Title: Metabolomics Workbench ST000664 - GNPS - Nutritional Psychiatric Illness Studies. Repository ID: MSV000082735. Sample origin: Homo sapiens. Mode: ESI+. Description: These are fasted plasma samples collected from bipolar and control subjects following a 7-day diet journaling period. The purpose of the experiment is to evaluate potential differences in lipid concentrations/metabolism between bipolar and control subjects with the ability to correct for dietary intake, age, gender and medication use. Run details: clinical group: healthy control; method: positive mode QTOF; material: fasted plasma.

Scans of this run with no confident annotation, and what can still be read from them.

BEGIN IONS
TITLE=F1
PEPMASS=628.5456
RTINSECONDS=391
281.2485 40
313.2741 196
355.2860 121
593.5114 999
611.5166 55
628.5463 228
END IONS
Precursor loses H2O + NH3 to 593.5114. Peaks explained: 593.5114 C37H69O5+, 355.2860 C21H39O4+, 313.2741 C19H37O3+. Tentative composition C37H74NO6+.

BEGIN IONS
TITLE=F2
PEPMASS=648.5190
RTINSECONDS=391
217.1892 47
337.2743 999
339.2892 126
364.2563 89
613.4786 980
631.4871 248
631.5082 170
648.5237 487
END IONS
Tentative composition C39H70NO6+. The call may need more than this one scan.

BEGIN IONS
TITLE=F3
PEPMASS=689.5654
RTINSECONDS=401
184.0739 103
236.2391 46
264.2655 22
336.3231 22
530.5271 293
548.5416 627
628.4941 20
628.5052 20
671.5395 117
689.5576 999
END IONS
Reads as inorganic or metal-containing ion. (p = 0.80)

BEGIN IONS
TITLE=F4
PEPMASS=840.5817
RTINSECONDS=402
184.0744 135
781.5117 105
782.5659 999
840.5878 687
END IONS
Precursor loses C3H9N to 781.5117. Probably PC O-40:7, C48H84NO7P, as [M+Na]+. This ion alone may not settle the call. (p = 0.83)

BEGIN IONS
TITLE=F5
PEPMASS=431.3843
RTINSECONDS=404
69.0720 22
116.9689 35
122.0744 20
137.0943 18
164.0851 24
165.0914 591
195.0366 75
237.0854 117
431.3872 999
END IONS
[M+H]+ of C29H50O2; probably alpha-Tocopherol, Cc1c(C)c2c(c(C)c1O)CCC(C)(CCCC(C)CCCC(C)CCCC(C)C)O2 or a near isomer. (p = 0.74).
Chance of each structure for C29H50O2 [M+H]+: alpha-Tocopherol, Cc1c(C)c2c(c(C)c1O)CCC(C)(CCCC(C)CCCC(C)CCCC(C)C)O2: 0.39; Cc1c(C)c2c(c(C)c1O)OCC(C)(CCCC(C)CCCC(C)CCCC(C)C)C2: 0.12; COc1cc2c(c(C)c1C)OC(C)(CCCC(C)CCCC(C)CCCC(C)C)CC2: 0.08; Cc1c(C)c2c(c(C)c1O)CC(CCCC(C)CCCC(C)CCCC(C)C)C(C)O2: 0.08; 2-hexadecyl-2,5,7,8-tetramethyl-3,4-dihydrochromen-6-ol, CCCCCCCCCCCCCCCCC1(C)CCc2c(C)c(O)c(C)c(C)c2O1: 0.04; not listed: 0.29

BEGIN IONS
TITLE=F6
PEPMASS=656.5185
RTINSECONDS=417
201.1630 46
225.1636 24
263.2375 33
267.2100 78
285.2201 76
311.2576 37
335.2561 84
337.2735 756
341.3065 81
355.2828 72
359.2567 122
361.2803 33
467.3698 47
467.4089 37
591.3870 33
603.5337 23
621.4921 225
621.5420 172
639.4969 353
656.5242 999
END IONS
Precursor loses NH3 to 639.4969. Tentative composition C41H70NO5+. A better scan would help confirm this. (p = 0.79)

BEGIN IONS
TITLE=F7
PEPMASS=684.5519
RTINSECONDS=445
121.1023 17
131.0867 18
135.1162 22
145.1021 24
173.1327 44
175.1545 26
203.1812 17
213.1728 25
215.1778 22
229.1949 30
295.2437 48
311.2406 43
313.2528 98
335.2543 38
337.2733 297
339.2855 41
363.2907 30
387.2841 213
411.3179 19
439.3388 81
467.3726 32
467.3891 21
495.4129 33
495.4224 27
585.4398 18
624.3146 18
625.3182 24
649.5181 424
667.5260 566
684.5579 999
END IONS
Precursor loses NH3 to 667.5260, H2O + NH3 to 649.5181. Peaks explained: 649.5181 C43H69O4+, 337.2733 C21H37O3+, 313.2528 C22H33O+. Ion formula C43H74NO5+; adduct and structure open.

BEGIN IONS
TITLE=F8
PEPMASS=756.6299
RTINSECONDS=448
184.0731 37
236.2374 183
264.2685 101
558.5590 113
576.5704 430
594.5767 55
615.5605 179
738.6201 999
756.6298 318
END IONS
Precursor loses H2O to 738.6201, C6H12O6 to 576.5704. Fragments: 615.5605 C37H75O6+, 576.5704 C38H74NO2+, 558.5590 C38H72NO+, 236.2374 C16H30N+. Ion formula C44H86NO8+; adduct and structure open. (p = 1.00)
